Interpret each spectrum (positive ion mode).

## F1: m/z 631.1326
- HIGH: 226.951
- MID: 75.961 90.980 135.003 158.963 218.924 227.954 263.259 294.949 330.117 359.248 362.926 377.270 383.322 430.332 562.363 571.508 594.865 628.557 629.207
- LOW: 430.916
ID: Reads as inorganic or metal-containing ion. This scan alone may not settle the call. Observed at 2805 s.

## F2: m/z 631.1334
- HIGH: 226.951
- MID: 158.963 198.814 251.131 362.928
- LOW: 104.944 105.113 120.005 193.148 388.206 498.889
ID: Reads as inorganic or metal-containing ion. Observed at 2804 s.

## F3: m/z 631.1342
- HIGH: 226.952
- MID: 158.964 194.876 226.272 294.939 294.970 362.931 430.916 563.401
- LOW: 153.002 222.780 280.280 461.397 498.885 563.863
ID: Reads as inorganic or metal-containing ion. Observed at 2802 s.

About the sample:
Source: Homo sapiens
Acquired on: maXis
Method: maXis instrument, HPLC
Material: sputum
Clinical group: cystic fibrosis
Study: CF sputum HPLC CF v non-CF maxis
